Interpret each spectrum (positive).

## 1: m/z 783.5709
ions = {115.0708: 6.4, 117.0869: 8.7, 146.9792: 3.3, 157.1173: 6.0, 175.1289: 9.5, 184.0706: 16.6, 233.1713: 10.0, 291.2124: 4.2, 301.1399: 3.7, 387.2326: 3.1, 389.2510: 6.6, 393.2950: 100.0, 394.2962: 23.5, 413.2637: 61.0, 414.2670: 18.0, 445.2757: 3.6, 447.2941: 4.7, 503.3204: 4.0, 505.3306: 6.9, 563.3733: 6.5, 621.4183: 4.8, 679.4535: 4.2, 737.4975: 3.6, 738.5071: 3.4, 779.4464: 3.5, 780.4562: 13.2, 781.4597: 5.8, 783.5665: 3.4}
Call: Best ion formula, uncertain: C44H81NO8P+. What was isolated is the M+1 isotope of that ion. tR 9.7 min.

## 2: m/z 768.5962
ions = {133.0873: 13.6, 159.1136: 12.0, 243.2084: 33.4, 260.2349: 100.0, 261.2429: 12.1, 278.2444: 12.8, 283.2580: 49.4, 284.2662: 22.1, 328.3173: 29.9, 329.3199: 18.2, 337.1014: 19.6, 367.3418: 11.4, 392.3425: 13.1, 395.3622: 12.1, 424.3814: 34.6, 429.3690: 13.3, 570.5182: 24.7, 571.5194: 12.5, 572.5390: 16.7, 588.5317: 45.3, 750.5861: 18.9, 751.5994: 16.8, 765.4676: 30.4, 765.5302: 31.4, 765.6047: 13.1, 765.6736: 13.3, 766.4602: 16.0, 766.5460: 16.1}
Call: Likely the lipid HexCer 38:3;O3 (C44H81NO9, [M+H]+). tR 10.0 min.

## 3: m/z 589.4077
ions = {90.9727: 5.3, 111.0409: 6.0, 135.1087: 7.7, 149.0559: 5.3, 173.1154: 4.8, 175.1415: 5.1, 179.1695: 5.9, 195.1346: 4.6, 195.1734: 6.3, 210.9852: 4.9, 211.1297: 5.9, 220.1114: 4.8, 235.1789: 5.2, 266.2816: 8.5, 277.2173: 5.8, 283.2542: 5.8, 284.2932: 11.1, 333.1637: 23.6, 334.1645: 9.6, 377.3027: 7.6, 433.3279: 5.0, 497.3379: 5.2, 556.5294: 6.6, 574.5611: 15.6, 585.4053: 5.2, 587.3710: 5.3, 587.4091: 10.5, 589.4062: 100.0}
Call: Best ion formula, uncertain: C35H57O7+. This scan alone may not settle the call. tR 9.8 min.

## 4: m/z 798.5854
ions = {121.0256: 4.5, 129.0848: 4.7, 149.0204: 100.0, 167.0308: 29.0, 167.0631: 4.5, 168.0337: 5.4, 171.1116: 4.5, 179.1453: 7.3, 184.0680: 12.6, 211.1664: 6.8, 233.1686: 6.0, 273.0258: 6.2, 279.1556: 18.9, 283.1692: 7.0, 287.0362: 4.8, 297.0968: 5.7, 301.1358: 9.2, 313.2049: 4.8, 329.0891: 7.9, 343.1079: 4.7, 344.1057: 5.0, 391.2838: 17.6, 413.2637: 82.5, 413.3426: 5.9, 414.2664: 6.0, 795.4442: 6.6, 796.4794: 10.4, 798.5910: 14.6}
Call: Ion formula C48H80NO8+; adduct and structure open. This ion alone may not settle the call. Much of the strong signal is not assigned to this ion. tR 9.7 min.

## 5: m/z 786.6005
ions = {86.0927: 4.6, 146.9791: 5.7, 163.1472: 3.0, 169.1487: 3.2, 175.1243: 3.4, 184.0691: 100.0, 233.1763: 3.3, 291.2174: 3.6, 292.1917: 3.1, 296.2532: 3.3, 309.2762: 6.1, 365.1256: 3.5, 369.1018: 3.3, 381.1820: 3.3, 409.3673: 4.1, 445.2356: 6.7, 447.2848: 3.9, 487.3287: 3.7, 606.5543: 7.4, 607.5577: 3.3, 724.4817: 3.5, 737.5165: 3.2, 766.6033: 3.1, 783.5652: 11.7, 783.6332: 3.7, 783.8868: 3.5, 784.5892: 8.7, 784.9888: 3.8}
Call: Ion formula C44H85NO8P+; adduct and structure open. tR 9.8 min.

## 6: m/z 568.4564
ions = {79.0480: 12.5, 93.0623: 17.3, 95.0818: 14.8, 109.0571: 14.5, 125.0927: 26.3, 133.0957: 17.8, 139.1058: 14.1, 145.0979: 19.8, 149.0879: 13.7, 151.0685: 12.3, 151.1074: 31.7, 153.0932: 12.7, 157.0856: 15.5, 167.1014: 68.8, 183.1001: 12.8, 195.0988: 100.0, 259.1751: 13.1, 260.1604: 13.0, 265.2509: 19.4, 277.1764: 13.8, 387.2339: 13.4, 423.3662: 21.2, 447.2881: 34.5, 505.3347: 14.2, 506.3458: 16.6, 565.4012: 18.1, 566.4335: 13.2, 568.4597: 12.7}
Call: Best ion formula, uncertain: C33H62NO6+. This scan alone may not settle the call. Much of the strong signal is not assigned to this ion. tR 10.2 min.

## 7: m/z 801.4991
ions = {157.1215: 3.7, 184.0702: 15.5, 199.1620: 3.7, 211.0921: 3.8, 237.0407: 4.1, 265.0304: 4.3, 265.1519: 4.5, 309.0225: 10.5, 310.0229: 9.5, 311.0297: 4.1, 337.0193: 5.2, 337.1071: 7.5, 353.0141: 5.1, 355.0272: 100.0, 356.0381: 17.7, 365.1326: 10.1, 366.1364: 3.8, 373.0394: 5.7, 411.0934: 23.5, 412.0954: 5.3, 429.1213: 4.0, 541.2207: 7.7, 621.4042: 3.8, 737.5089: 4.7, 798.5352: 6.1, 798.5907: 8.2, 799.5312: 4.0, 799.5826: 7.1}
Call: Best ion formula, uncertain: C42H73O14+. This scan alone may not settle the call. (p = 0.83). tR 10.1 min.
Peaks: 429.1213: C15H25O14+ | 373.0394: C14H13O12+ | 365.1326: C29H17+ | 356.0381: C14H12O11+• | 355.0272: C14H11O11+ | 353.0141: C14H9O11+ | 337.1071: C20H17O5+ | 337.0193: C14H9O10+ | 309.0225: C13H9O9+

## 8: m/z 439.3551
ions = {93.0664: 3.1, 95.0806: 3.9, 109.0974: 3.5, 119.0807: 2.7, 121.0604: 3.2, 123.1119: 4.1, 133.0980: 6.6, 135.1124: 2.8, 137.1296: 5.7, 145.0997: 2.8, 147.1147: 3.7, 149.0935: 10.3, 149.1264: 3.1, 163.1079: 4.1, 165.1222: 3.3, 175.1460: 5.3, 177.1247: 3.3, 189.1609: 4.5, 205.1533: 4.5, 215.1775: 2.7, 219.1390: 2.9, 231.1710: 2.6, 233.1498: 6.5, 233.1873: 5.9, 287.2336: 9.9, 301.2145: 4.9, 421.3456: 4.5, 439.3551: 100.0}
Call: Ion formula C30H47O2+; adduct and structure open. This scan alone may not settle the call. tR 9.6 min.

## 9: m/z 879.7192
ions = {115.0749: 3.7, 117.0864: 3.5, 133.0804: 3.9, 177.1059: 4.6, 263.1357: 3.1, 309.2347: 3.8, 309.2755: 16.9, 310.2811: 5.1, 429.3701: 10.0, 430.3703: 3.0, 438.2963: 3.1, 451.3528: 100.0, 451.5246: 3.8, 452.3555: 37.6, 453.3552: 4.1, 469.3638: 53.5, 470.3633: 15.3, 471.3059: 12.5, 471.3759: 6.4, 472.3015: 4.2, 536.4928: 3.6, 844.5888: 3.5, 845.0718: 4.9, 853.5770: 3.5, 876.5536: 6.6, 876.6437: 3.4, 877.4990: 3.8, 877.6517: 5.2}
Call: Best ion formula, uncertain: C58H96NaO4+. This scan alone may not settle the call. (p = 0.87). tR 10.1 min.
Peaks: 451.3528: C29H48NaO2+ | 309.2755: C18H38NaO2+

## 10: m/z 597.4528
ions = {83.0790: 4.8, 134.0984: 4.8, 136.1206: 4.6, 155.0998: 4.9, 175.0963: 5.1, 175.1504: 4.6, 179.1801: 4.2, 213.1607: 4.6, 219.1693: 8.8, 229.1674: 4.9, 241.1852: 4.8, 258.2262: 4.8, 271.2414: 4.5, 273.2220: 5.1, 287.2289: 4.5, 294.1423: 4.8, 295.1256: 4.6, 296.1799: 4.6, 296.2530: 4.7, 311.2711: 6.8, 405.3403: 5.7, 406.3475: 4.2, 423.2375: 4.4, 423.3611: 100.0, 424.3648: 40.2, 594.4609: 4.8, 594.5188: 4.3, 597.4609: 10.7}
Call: Best ion formula, uncertain: C38H61O5+. This scan alone may not settle the call. (p = 0.80). tR 10.0 min.
Peaks: 423.3611: C30H47O+ (C8H14O4 lost) | 311.2711: C23H35+ | 273.2220: C19H29O+ | 271.2414: C20H31+ | 175.0963: C8H15O4+

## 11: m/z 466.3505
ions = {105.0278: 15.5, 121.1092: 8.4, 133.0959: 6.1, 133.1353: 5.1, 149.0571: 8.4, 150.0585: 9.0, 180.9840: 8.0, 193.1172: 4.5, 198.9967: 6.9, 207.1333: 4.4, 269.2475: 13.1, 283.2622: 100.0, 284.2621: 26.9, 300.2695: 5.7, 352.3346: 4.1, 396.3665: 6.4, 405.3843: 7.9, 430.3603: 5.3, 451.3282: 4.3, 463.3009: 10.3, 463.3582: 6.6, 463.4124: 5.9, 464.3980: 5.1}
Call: Best ion formula, uncertain: C27H48NO5+. (p = 0.81). tR 10.1 min.
Peaks: 283.2622: C18H35O2+ (C9H13NO3 lost) | 269.2475: C17H33O2+ (C10H15NO3 lost)

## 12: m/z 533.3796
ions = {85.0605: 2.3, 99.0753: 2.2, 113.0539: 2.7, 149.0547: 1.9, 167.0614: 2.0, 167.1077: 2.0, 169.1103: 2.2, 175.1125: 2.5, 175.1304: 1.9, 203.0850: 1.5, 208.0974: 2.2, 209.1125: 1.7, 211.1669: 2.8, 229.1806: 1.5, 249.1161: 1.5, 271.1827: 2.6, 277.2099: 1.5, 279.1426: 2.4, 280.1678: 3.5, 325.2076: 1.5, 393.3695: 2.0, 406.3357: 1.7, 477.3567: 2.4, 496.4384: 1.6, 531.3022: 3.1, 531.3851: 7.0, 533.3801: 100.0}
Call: Best ion formula, uncertain: C30H54NaO6+. This ion alone may not settle the call. tR 9.9 min.

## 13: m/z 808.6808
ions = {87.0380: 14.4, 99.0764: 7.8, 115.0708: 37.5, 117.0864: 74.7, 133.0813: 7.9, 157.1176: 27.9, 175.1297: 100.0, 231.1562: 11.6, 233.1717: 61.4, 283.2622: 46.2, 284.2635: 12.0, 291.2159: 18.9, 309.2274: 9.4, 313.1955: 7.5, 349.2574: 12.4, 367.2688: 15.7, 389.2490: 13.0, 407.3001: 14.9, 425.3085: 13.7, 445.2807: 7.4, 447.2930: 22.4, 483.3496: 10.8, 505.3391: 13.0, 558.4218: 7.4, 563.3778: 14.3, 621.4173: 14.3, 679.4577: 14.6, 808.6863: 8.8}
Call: Best ion formula, uncertain: C45H94NO10+. This scan alone may not settle the call. Much of the strong signal is not assigned to this ion. tR 9.9 min.

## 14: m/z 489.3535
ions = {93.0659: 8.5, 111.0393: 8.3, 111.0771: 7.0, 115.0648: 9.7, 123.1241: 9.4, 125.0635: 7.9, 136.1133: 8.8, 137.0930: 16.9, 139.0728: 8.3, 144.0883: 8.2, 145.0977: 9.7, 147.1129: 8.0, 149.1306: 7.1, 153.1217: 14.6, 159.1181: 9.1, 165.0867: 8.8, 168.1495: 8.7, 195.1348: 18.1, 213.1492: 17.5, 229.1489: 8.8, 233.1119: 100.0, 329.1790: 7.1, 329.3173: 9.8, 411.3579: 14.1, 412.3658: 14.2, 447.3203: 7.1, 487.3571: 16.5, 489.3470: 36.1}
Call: Ion formula C28H50NaO5+; adduct and structure open. This scan alone may not settle the call. Much of the strong signal is not assigned to this ion. tR 9.8 min.

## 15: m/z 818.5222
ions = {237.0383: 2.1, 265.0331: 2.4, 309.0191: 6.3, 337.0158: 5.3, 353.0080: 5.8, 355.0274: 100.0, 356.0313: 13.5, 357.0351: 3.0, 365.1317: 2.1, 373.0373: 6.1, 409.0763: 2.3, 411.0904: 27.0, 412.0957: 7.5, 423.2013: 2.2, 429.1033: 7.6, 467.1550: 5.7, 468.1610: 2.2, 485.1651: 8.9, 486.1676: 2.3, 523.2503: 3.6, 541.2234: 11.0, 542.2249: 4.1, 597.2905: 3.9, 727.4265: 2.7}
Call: Best ion formula, uncertain: C42H76NO14+. This ion alone may not settle the call. (p = 0.83). tR 10.1 min.
Peaks: 429.1033: C18H21O12+ | 411.0904: C18H19O11+ | 373.0373: C14H13O12+ | 355.0274: C14H11O11+

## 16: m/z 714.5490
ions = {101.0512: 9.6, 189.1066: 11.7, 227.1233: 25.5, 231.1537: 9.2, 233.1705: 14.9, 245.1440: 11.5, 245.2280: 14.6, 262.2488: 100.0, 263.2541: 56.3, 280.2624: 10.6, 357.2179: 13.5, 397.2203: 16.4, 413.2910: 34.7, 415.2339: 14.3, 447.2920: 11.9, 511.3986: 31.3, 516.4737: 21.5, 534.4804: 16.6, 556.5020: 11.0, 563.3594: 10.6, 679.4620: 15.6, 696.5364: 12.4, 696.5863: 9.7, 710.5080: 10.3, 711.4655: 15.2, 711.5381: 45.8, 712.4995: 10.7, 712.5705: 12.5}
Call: Best ion formula, uncertain: C40H76NO9+. This scan alone may not settle the call. Much of the strong signal is not assigned to this ion. tR 10.0 min.

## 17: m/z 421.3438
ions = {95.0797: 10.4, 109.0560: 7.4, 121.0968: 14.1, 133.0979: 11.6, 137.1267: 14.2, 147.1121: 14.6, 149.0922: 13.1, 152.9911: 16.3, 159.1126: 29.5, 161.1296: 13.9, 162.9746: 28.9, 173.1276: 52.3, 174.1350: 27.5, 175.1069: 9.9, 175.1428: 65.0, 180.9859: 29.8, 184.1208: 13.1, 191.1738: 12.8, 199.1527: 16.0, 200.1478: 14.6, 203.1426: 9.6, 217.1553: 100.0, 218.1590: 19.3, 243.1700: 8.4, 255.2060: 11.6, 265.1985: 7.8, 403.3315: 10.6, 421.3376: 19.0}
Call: Best ion formula, uncertain: C30H45O+. This scan alone may not settle the call. Much of the strong signal is not assigned to this ion. tR 10.1 min.

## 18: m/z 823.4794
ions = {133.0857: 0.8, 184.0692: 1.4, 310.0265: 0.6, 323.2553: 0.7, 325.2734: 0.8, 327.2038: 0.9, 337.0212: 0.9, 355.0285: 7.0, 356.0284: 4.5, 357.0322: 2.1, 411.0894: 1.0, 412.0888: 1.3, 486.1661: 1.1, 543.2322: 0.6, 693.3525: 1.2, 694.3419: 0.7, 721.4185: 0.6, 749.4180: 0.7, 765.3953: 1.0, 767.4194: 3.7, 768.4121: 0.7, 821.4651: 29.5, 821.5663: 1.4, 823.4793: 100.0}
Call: Best ion formula, uncertain: C42H72NaO14+. This scan alone may not settle the call. tR 10.1 min.

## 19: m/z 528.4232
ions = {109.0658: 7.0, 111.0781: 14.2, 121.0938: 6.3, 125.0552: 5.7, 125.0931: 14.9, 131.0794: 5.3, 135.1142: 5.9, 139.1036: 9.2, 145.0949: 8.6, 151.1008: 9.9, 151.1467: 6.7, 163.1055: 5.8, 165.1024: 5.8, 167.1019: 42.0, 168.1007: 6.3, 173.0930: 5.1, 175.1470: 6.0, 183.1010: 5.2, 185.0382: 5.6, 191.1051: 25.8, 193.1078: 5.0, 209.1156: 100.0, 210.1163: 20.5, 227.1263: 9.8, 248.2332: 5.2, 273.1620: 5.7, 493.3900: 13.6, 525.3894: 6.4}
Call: Best ion formula, uncertain: C30H58NO6+. This scan alone may not settle the call. tR 9.9 min.

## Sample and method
Organism or sample type: Homo sapiens
MS platform: maXis
Study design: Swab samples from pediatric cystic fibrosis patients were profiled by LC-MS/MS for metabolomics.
Method: maXis LC-MS/MS
Clinical group: pediatric cystic fibrosis
Data set: Pediatric CF samples
Accession: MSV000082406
